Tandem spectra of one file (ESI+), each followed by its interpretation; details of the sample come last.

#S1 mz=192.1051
57.070(4%)
75.027(6%) [C3H7S+]
85.065(3%)
90.037(5%) [C3H8NS+]
108.048(12%) [C3H10NOS+ (C5H8O lost)]
128.107(100%) [C7H14NO+ (CH4OS lost)]
144.066(3%)
146.060(44%)
147.064(3%)
163.059(8%)
Identity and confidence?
Ion formula probably C8H18NO2S+. Retention 1.2 min.

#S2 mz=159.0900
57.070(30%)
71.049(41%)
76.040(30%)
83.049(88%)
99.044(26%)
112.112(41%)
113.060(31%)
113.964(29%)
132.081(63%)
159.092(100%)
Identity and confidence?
C10H11N2+; most likely C10H10N2 as [M+H]+. No structure assigned. Some main peaks are unassigned, so the spectrum may be mixed. Retention 1.2 min.

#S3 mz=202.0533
86.097(29%) [C5H12N+]
128.107(20%)
141.012(7%)
142.123(9%)
145.134(35%)
146.060(7%)
159.149(10%)
184.007(12%)
184.043(100%) [C8H10NO2S+ (H2O lost)]
202.053(7%) [C8H12NO3S+ precursor]
Identity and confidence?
Ion formula probably C8H12NO3S+. This scan alone may not settle the call. Retention 1.2 min.

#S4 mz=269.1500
82.065(28%) [C5H8N+]
84.081(28%) [C5H10N+]
95.086(27%) [C7H11+]
121.028(31%) [C7H5O2+]
130.050(59%) [C5H8NO3+]
164.107(100%) [C10H14NO+]
180.011(26%)
223.144(26%) [C12H19N2O2+ (CH2O2 lost)]
245.033(40%)
269.150(42%) [C13H21N2O4+ precursor]
Which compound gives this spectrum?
C13H21N2O4+; most likely C13H20N2O4 as [M+H]+. No structure assigned. Retention 1.2 min.

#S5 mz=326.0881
70.066(5%) [C4H8N+]
85.029(21%) [C4H5O2+]
100.076(6%) [C5H10NO+]
132.044(100%) [C8H6NO+]
133.048(4%)
134.060(4%)
137.060(4%)
141.018(10%) [C6H5O4+]
150.055(48%) [C8H8NO2+]
169.134(6%)
Best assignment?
Ion formula probably C14H16NO8+. Retention 1.2 min.

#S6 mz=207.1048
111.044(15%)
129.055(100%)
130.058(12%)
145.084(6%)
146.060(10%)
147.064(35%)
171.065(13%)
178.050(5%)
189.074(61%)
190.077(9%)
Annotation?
C8H16NO5+; most likely C8H12O5 as [M+NH4]+. No structure assigned. What was isolated is the M+1 isotope of that ion. Retention 1.2 min.

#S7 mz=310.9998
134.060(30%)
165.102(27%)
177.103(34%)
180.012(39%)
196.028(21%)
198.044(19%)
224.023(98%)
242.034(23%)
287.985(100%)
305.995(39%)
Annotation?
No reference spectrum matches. No formula scored well. Retention 1.2 min.

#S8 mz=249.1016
67.055(16%) [C5H7+]
84.045(12%) [C4H6NO+]
118.065(12%) [C8H8N+]
122.027(28%)
130.050(37%)
132.044(100%) [C8H6NO+]
146.060(20%) [C9H8NO+]
162.022(14%)
164.038(14%)
249.102(87%) [C16H13N2O+ precursor]
Annotation?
Ion formula probably C16H13N2O+. This scan alone may not settle the call. Retention 1.2 min.
Ranked candidates for C16H12N2O [M+H]+: 0.24 2-(1H-indol-3-yl)-1,2-dihydroindol-3-one, O=C1c2ccccc2NC1c1c[nH]c2ccccc12 | 0.03 3-(1H-indol-3-yl)-1,3-dihydroindol-2-one, OC1=Nc2ccccc2C1c1c[nH]c2ccccc12 (in silico) | 0.03 2-(1H-indol-3-ylmethylideneamino)benzaldehyde, O=Cc1ccccc1N=Cc1c[nH]c2ccccc12 | 0.70 none of these

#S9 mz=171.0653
79.054(75%) [C6H7+ (C2H4O4 lost)]
81.070(19%) [C6H9+ (C2H2O4 lost)]
83.049(30%) [C5H7O+ (C3H4O3 lost)]
95.049(27%) [C6H7O+ (C2H4O3 lost)]
107.049(97%) [C7H7O+ (CH2O2 + H2O lost)]
111.044(37%) [C6H7O2+ (C2H4O2 lost)]
125.060(41%) [C7H9O2+ (CH2O2 lost)]
129.055(59%) [C6H9O3+ (C2H2O lost)]
135.044(100%) [C8H7O2+ (2 H2O lost)]
153.055(23%) [C8H9O3+ (H2O lost)]
Identity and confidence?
Tentatively 3,4-dihydroxyphenylglycol, OCC(O)c1ccc(O)c(O)c1 (C8H10O4, [M+H]+). Retention 1.2 min.
Ranked candidates for C8H10O4 [M+H]+: 0.62 3,4-dihydroxyphenylglycol, OCC(O)c1ccc(O)c(O)c1 | 0.08 1,6-Dihydroxy-4-methylcyclohexa-2,4-diene-1-carboxylic acid, CC1=CC(O)C(O)(C(=O)O)C=C1 | 0.04 1,6-dihydroxy-2-methylcyclohexa-2,4-dienecarboxylic acid, CC1=CC=CC(O)C1(O)C(=O)O | 0.26 none of these

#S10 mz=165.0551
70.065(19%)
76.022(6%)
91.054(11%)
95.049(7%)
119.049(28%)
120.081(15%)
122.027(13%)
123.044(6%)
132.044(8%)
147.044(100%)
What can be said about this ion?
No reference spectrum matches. No formula scored well. Mass differences fit H2O to 147.044, CH2O2 to 119.049, C2H2O3 to 91.054. Low-mass fragments fit 91.054 C7H7+. Retention 1.2 min.

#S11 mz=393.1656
72.081(16%) [C4H10N+]
146.060(16%) [C9H8NO+]
150.091(12%) [C9H12NO+]
188.071(100%) [C11H10NO2+]
205.097(32%) [C11H13N2O2+]
216.123(14%) [C10H18NO4+]
231.170(8%)
309.180(36%) [C16H25N2O4+ (C3O3 lost)]
339.192(10%)
357.202(14%)
What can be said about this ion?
Ion formula probably C19H25N2O7+. Retention 1.2 min.

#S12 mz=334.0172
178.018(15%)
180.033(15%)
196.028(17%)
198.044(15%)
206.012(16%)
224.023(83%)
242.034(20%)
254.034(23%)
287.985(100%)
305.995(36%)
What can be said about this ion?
Reads as calcium adduct ion (CaC12H12N3O4S+). Retention 1.2 min.

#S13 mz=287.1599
84.045(34%) [C4H6NO+]
95.086(32%) [C7H11+]
99.081(66%) [C6H11O+]
101.071(23%) [C4H9N2O+]
123.081(40%) [C8H11O+]
129.066(37%) [C5H9N2O2+]
130.050(100%) [C5H8NO3+]
141.091(26%) [C8H13O2+]
147.077(40%) [C5H11N2O3+]
158.118(20%) [C8H16NO2+]
Which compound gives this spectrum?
C13H23N2O5+; most likely C13H22N2O5 as [M+H]+. No structure assigned. Retention 1.3 min.

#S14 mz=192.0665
75.027(11%)
108.048(6%)
128.107(52%)
144.066(5%)
146.060(100%) [C9H8NO+ (CH2O2 lost)]
147.064(6%)
150.008(4%)
162.055(3%)
163.059(18%)
192.068(6%) [C10H10NO3+ precursor]
What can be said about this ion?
C10H10NO3+; most likely C10H9NO3 as [M+H]+. No structure assigned. Retention 1.3 min.

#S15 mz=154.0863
56.965(37%)
81.070(24%) [C6H9+ (C2H3NO2 lost)]
108.081(90%) [C7H10N+ (CH2O2 lost)]
109.065(21%) [C7H9O+ (CH3NO lost)]
113.964(24%)
124.076(58%) [C7H10NO+ (CH2O lost)]
136.039(26%)
136.076(38%) [C8H10NO+ (H2O lost)]
150.008(41%)
154.086(100%) [C8H12NO2+ precursor]
Annotation?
Ion formula probably C8H12NO2+. Retention 1.3 min.

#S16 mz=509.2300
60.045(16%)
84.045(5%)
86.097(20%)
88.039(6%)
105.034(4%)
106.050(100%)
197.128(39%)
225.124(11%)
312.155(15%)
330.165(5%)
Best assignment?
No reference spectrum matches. No formula scored well. Low-mass fragments fit 106.050 C3H8NO3+, 88.039 C3H6NO2+, 86.097 C5H12N+, 84.045 C4H6NO+, 60.045 C2H6NO+. Commonly read as 86.097 (leucine or isoleucine immonium), though other structures fit. Retention 1.3 min.

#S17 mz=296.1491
60.081(12%) [C3H10N+]
84.045(6%) [C4H6NO+]
85.029(100%) [C4H5O2+]
107.049(11%) [C7H7O+]
120.081(23%) [C8H10N+]
133.065(4%)
166.086(13%) [C9H12NO2+]
215.074(5%)
237.076(10%) [C12H13O5+ (C3H9N lost)]
296.149(42%) [C15H22NO5+ precursor]
Which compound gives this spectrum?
C15H22NO5+; most likely C15H21NO5 as [M+H]+. No structure assigned. Retention 1.3 min.
Ranked candidates for C15H21NO5 [M+H]+: 0.25 4-hydroxyphenylacetoylcarnitine, C[N+](C)(C)CC(CC(=O)[O-])OC(=O)Cc1ccc(O)cc1 | 0.03 C[N+](C)(C)CC(CC(=O)[O-])OC(=O)Cc1cccc(O)c1 (in silico) | 0.72 none of these

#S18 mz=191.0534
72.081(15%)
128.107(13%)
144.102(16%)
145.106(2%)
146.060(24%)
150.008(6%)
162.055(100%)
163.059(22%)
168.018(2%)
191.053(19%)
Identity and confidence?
C10H8NO3+; most likely C10H7NO3 as [M+H]+. No structure assigned. What was isolated is the M+1 isotope of that ion. Retention 1.3 min.

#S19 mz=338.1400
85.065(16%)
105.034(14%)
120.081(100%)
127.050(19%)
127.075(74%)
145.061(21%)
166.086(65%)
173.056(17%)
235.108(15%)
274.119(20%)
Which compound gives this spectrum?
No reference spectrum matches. No formula scored well. Low-mass fragments fit 145.061 C5H9N2O3+, 127.050 C5H7N2O2+, 120.081 C8H10N+. Commonly read as 120.081 (phenylalanine immonium), though other structures fit. Retention 1.3 min.

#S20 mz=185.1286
93.070(2%)
98.060(6%) [C5H8NO+ (C4H9NO lost)]
100.076(7%) [C5H10NO+ (C4H7NO lost)]
109.029(12%)
125.107(25%) [C7H13N2+ (C2H4O2 lost)]
126.091(100%) [C7H12NO+ (C2H5NO lost)]
127.095(2%)
139.076(3%)
143.118(14%) [C7H15N2O+ (C2H2O lost)]
185.129(18%) [C9H17N2O2+ precursor]
Best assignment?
Tentatively N-[3-(2-oxopyrrolidin-1-yl)propyl]acetamide, CC(=O)NCCCN1CCCC1=O (C9H16N2O2, [M+H]+). Retention 1.3 min.
Ranked candidates for C9H16N2O2 [M+H]+: 0.53 N-[3-(2-oxopyrrolidin-1-yl)propyl]acetamide, CC(=O)NCCCN1CCCC1=O | 0.47 none of these

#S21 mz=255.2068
84.081(4%)
100.076(74%) [C5H10NO+]
110.071(15%)
136.076(3%)
156.077(13%)
169.134(100%) [C9H17N2O+ (C5H10O lost)]
170.137(5%)
238.107(2%)
238.144(3%)
255.207(11%) [C14H27N2O2+ precursor]
What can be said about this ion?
Ion formula probably C14H27N2O2+. Retention 1.3 min.

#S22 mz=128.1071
55.055(14%) [C4H7+ (C3H7NO lost)]
57.070(11%) [C4H9+ (C3H5NO lost)]
69.034(6%) [C4H5O+ (C3H9N lost)]
69.070(7%) [C5H9+ (C2H5NO lost)]
81.070(17%) [C6H9+ (CH5NO lost)]
83.049(10%) [C5H7O+ (C2H7N lost)]
83.086(9%) [C6H11+ (CH3NO lost)]
85.065(16%) [C5H9O+ (C2H5N lost)]
86.097(8%) [C5H12N+ (C2H2O lost)]
128.107(100%) [C7H14NO+ precursor]
What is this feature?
C7H14NO+; most likely C7H13NO as [M+H]+. No structure assigned. Retention 1.3 min.
Ranked candidates for C7H13NO [M+H]+: 0.11 3-quinuclidinol, OC1CN2CCC1CC2 | 0.03 1-amino-5-methylhex-4-en-3-one, CC(C)=CC(=O)CCN | 0.86 none of these

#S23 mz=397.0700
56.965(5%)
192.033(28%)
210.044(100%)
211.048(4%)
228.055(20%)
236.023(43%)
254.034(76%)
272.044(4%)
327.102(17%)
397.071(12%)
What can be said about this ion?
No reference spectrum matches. Ranked ion formulas (unconfirmed): C16H17N2O8S+, score 0.45. Retention 1.3 min.

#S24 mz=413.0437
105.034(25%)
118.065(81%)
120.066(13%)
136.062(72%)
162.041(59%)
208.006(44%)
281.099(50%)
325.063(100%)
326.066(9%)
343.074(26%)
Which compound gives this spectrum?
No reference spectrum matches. No formula scored well. Low-mass fragments fit 120.066 C4H10NO3+, 118.065 C8H8N+. Retention 1.4 min.

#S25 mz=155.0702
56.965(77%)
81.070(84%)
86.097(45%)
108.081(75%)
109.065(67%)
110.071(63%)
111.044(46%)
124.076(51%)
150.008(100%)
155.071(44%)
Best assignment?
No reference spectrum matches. No formula scored well. Mass differences fit CH2O2 to 109.065, C2H2O3 to 81.070. Low-mass fragments fit 81.070 C6H9+. Retention 1.4 min.

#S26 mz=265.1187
84.045(19%) [C4H6NO+]
91.054(15%) [C7H7+]
120.044(12%) [C7H6NO+]
129.066(13%) [C5H9N2O2+]
130.050(100%) [C5H8NO3+]
132.044(37%) [C8H6NO+]
136.076(16%) [C8H10NO+]
147.077(12%) [C5H11N2O3+]
162.055(13%) [C9H8NO2+]
247.087(30%)
Best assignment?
C13H17N2O4+; most likely C13H16N2O4 as [M+H]+. No structure assigned. Retention 1.4 min.
Ranked candidates for C13H16N2O4 [M+H]+: 0.10 Phenylacetylglutamine, NC(=O)CCC(NC(=O)Cc1ccccc1)C(=O)O | 0.90 none of these

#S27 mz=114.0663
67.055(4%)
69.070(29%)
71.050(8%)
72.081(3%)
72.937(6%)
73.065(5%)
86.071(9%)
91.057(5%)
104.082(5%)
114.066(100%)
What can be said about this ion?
Ion formula probably C4H8N3O+. This scan alone may not settle the call. Retention 1.4 min.

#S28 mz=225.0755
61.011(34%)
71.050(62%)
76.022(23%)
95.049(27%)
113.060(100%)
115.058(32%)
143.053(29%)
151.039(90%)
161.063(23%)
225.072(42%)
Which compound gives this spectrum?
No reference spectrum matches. No formula scored well. Low-mass fragments fit 71.050 C4H7O+. Retention 1.4 min.

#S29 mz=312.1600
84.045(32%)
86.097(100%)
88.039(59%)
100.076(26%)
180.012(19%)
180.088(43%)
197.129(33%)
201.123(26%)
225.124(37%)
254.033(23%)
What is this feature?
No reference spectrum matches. No formula scored well. Low-mass fragments fit 88.039 C3H6NO2+, 86.097 C5H12N+, 84.045 C4H6NO+. Commonly read as 86.097 (leucine or isoleucine immonium), 84.045 (glutamate or glutamine fragment), though other structures fit. Retention 1.4 min.

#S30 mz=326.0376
85.029(28%) [C4H5O2+]
150.055(54%) [C8H8NO2+]
232.029(16%) [C9H6N5OS+ (C2H6O2S lost)]
233.037(52%) [C9H7N5OS+•]
246.044(21%) [C10H8N5OS+ (CH4O2S lost)]
260.024(20%) [C10H6N5O2S+ (CH6OS lost)]
261.031(46%) [C10H7N5O2S+•]
295.019(13%) [C10H9N5O2S2+•]
308.026(71%) [C11H10N5O2S2+ (H2O lost)]
326.038(100%) [C11H12N5O3S2+ precursor]
What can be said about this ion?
[M+H]+ of C11H11N5O3S2, probably Urothion, CSc1c(C(O)CO)sc2nc3nc(N)[nH]c(=O)c3nc12. Retention 1.4 min.
Ranked candidates for C11H11N5O3S2 [M+H]+: 0.77 Urothion, CSc1c(C(O)CO)sc2nc3nc(N)[nH]c(=O)c3nc12 | 0.23 none of these

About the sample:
Species: Homo sapiens
Instrument: Q Exactive
Material: urine
Extract: methanol
Method: C18 positive ESI, Q Exactive
Clinical group: healthy
Project: Amerindians UrbanizationGradient
